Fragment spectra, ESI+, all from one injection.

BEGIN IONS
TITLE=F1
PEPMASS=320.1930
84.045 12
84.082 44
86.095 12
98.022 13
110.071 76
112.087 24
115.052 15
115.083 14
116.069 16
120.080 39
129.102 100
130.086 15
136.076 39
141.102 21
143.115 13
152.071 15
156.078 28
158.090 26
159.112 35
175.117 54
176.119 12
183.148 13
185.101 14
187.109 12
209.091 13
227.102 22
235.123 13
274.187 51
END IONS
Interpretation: Neutral losses: CH2O2 to 274.187. Fragments with one fitting formula: 152.071 C8H10NO2+, 120.080 C8H10N+, 116.069 C5H10NO2+, 86.095 C5H12N+, 84.082 C5H10N+, 84.045 C4H6NO+. No confident formula. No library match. Retention 3.8 min.

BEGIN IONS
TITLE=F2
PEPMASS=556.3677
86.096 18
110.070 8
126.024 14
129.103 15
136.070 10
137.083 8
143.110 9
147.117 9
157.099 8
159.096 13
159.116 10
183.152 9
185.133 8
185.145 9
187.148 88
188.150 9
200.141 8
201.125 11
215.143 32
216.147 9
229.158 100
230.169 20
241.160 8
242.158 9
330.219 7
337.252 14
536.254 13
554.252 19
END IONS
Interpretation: Likely formula C27H49N5O7 ([M+H]+, ion C27H50N5O7+). Class: Polypeptides. A better scan would help confirm this. (p = 0.92). Retention 4.2 min.
Peaks: 337.252: C24H33O+; 229.158: C16H21O+; 215.143: C15H19O+; 200.141: C14H18N+; 187.148: C14H19+; 185.133: C14H17+; 159.116: C12H15+; 147.117: C11H15+; 136.070: C3H10N3O3+; 129.103: C6H13N2O+; 110.070: C5H8N3+; 86.096: C5H12N+

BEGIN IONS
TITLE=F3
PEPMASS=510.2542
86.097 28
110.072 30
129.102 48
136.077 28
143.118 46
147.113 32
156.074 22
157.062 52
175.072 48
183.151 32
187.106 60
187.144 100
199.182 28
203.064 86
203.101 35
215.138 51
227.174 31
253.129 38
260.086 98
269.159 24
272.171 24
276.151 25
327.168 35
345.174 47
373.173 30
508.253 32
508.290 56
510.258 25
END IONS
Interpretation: Tentative composition C26H37N3NaO6+. Another ion of the same compound would help confirm this. (p = 0.72). Retention 3.8 min.
Peaks: 272.171: C14H23N3NaO+; 253.129: C14H18N2NaO+; 157.062: C9H10NaO+; 156.074: C4H11N3NaO2+; 143.118: C7H15N2O+; 129.102: C6H13N2O+; 86.097: C5H12N+

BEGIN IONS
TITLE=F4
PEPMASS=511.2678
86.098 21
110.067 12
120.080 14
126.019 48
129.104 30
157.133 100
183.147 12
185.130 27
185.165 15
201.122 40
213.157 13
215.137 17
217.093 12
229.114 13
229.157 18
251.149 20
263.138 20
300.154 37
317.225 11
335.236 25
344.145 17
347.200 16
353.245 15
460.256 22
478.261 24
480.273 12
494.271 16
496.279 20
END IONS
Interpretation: Neutral losses: C6H8O6 to 335.236. Fragments with one fitting formula: 126.019 C5H4NO3+, 120.080 C8H10N+. No confident formula. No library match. Retention 4.2 min.

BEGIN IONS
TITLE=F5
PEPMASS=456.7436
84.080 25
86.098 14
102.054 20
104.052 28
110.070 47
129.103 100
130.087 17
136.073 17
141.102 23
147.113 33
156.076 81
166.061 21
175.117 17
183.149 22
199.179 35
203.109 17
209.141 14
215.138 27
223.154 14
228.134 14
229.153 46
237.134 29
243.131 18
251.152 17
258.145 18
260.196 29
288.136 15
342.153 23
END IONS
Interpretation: Fragments with one fitting formula: 130.087 C6H12NO2+, 102.054 C4H8NO2+, 84.080 C5H10N+. No confident formula. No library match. Retention 3.8 min.

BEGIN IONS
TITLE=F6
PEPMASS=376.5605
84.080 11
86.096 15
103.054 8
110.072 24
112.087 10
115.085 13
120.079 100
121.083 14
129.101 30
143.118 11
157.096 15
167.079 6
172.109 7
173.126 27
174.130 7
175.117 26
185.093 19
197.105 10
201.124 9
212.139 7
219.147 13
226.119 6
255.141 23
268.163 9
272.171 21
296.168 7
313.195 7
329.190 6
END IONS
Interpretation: Fragments with one fitting formula: 143.118 C7H15N2O+, 115.085 C5H11N2O+, 103.054 C8H7+, 86.096 C5H12N+, 84.080 C5H10N+. No confident formula. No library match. Retention 4.2 min.

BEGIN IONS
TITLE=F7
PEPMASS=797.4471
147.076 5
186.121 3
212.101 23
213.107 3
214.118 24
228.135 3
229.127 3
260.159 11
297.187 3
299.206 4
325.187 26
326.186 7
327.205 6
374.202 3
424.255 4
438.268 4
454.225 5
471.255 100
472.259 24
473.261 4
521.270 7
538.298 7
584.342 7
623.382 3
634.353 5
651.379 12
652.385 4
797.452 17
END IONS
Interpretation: Likely formula C35H60N10O11 ([M+H]+, ion C35H61N10O11+). (p = 0.71). Retention 3.9 min.
Peaks: 797.452: precursor; 214.118: C9H16N3O3+; 147.076: C5H11N2O3+

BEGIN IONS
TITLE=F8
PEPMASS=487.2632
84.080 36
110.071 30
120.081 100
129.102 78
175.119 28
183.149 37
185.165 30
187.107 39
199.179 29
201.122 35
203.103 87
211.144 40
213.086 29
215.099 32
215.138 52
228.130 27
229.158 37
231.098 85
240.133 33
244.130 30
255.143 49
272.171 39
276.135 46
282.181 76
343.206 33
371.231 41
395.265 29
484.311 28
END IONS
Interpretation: Fragments with one fitting formula: 120.081 C8H10N+, 84.080 C5H10N+. No confident formula. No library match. Retention 3.6 min.

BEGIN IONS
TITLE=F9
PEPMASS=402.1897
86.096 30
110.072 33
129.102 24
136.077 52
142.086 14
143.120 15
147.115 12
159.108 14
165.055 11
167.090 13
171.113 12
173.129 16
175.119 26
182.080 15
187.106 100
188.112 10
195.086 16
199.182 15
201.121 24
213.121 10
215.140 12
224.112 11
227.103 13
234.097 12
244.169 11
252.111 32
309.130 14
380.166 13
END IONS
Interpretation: Fragments with one fitting formula: 86.096 C5H12N+. No confident formula. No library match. Retention 3.6 min.

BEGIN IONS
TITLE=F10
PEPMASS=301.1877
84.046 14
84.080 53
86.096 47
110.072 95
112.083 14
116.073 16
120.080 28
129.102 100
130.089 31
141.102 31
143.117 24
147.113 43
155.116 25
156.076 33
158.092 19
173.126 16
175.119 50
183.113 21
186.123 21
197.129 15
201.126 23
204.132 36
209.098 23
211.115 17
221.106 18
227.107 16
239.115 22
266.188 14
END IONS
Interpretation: Fragments with one fitting formula: 86.096 C5H12N+, 84.080 C5H10N+. No confident formula. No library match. Retention 3.7 min.

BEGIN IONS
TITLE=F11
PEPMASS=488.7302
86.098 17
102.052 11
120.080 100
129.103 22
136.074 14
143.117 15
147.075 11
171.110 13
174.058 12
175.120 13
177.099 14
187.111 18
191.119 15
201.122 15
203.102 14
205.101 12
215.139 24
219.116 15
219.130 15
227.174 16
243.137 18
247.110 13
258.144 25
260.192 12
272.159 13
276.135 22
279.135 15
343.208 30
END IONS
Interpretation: Fragments with one fitting formula: 129.103 C6H13N2O+. No confident formula. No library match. Retention 3.6 min.

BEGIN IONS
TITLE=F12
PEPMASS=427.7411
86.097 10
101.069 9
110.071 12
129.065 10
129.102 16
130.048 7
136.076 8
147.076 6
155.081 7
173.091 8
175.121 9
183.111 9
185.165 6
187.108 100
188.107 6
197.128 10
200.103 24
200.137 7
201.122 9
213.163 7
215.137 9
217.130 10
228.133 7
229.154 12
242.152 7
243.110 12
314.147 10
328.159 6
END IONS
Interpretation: Fragments with one fitting formula: 101.069 C4H9N2O+, 86.097 C5H12N+. No confident formula. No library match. Retention 3.6 min.

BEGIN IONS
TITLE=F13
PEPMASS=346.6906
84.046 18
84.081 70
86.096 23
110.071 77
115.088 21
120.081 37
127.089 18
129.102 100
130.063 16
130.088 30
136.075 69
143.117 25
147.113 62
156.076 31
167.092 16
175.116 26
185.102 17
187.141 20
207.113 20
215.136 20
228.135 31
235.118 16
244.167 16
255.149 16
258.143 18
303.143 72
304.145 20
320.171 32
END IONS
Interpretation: Fragments with one fitting formula: 120.081 C8H10N+, 115.088 C5H11N2O+, 86.096 C5H12N+, 84.081 C5H10N+. No confident formula. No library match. Retention 3.7 min.

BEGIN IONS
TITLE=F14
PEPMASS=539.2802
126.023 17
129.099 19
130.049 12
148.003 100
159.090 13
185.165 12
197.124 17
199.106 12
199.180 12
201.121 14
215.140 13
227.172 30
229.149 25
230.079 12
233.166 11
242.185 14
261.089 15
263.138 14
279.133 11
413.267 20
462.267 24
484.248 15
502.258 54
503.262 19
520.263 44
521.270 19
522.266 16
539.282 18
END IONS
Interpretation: Tentative composition C26H45NNaO7S+. The selected precursor is its M+1 isotope peak. (p = 0.57). Retention 4.2 min.

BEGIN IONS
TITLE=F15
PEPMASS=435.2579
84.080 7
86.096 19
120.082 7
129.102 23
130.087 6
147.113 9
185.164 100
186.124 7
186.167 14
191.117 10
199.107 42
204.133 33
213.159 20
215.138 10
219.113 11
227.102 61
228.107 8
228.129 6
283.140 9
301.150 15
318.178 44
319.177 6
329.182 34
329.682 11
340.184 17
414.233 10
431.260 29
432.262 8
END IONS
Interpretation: Fragments with one fitting formula: 130.087 C6H12NO2+, 86.096 C5H12N+, 84.080 C5H10N+. No confident formula. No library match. Retention 3.9 min.

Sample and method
Species: Mus musculus
Instrument: maXis
Run details: extract: methanol-water (7:3); treatment: vehicle gavage; method: C18 reverse phase, ESI positive, maXis Impact HD; health: healthy; material: duodenum; background: antibiotic treated (ampicillin, vancomycin, neomycin, metronidazole)
Study: Antibiotic Mice All Tissue
